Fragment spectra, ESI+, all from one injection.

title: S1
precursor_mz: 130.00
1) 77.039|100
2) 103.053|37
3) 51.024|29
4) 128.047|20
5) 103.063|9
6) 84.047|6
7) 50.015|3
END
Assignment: Likely inorganic or metal-containing ion. A better scan would help confirm this. Retention 442 s.

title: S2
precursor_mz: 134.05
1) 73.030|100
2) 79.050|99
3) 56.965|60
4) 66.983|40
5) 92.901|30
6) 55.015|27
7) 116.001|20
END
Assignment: Likely inorganic or metal-containing ion. A better scan would help confirm this. Retention 441 s.

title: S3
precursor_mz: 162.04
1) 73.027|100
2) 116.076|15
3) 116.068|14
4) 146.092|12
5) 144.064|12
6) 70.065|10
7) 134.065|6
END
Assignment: Not annotated. Retention 443 s.

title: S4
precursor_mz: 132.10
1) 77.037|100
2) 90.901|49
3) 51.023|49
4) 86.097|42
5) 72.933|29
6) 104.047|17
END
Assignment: No confident match or formula. Retention 442 s.

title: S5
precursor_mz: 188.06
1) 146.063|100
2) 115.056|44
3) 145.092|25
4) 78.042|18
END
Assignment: Likely inorganic or metal-containing ion. A better scan would help confirm this. Retention 441 s.

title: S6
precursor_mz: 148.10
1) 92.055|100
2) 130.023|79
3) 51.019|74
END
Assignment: Likely inorganic or metal-containing ion. A better scan would help confirm this. Retention 441 s.

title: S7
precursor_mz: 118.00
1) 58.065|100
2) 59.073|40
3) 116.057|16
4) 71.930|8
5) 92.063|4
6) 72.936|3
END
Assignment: Likely inorganic or metal-containing ion. A better scan would help confirm this. Retention 442 s.

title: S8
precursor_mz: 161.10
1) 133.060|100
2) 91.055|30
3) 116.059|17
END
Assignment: Likely inorganic or metal-containing ion. A better scan would help confirm this. Retention 442 s.

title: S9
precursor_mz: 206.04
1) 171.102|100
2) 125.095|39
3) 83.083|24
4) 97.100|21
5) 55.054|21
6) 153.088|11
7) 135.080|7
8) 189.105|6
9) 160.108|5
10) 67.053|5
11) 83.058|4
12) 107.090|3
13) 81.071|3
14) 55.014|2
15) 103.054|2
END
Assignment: Likely inorganic or metal-containing ion. A better scan would help confirm this. Retention 441 s.

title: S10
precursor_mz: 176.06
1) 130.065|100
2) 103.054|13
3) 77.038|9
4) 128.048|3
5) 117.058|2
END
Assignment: Likely inorganic or metal-containing ion. A better scan would help confirm this. Retention 441 s.

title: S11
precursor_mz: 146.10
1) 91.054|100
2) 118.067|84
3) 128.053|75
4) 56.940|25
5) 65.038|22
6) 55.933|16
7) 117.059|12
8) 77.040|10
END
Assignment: Likely inorganic or metal-containing ion. A better scan would help confirm this. Retention 441 s.

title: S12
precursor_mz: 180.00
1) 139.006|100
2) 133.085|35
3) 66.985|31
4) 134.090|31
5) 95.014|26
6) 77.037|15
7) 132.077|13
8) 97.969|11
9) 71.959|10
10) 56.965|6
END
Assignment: Likely calcium adduct ion: CaC6H8N2S+. Retention 442 s.

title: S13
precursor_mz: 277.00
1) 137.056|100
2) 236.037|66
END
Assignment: Likely inorganic or metal-containing ion. A better scan would help confirm this. Retention 442 s.

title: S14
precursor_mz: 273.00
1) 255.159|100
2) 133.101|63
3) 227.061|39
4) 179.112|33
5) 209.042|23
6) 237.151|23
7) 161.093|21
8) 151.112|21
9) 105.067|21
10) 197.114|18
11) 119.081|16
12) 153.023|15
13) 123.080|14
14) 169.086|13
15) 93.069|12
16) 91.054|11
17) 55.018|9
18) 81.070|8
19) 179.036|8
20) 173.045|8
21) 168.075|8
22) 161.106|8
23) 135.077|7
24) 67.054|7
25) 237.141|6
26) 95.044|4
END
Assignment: Small ions: 67.054 C5H7+, 55.018 C3H3O+. Retention 440 s.

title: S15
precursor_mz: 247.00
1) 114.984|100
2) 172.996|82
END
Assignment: Likely inorganic or metal-containing ion. A better scan would help confirm this. Retention 443 s.

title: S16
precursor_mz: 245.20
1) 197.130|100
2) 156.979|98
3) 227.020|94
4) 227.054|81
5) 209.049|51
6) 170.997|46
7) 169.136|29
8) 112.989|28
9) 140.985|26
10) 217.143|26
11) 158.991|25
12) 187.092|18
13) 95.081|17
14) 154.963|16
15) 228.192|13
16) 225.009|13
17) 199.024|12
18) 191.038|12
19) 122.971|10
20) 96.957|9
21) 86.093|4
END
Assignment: Likely inorganic or metal-containing ion. A better scan would help confirm this. Retention 443 s.

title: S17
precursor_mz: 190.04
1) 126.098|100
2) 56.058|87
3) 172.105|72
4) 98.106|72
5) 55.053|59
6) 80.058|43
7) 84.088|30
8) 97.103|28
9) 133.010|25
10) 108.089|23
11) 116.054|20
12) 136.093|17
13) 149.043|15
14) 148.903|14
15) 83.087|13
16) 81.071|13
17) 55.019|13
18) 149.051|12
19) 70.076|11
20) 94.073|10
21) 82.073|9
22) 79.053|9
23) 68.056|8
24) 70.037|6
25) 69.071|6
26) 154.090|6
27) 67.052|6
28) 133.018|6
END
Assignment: Likely inorganic or metal-containing ion. A better scan would help confirm this. Retention 441 s.

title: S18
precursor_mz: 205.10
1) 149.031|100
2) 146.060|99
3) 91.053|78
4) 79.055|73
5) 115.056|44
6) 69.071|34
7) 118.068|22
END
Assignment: Likely inorganic or metal-containing ion. A better scan would help confirm this. Retention 442 s.

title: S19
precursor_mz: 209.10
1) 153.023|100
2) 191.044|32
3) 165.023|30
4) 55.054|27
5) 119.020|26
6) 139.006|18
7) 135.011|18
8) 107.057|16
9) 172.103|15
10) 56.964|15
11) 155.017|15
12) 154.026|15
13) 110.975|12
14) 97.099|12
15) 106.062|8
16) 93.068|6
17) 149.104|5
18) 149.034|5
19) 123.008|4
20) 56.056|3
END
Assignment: Likely inorganic or metal-containing ion. A better scan would help confirm this. Retention 442 s.

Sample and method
Sample origin: Mus musculus
Instrument: ABI Sciex 5600 TripleTOF
Sample: treatment: none (chow diet); genotype: Ahr heterozygous (Ahr+/-); material: serum
Study: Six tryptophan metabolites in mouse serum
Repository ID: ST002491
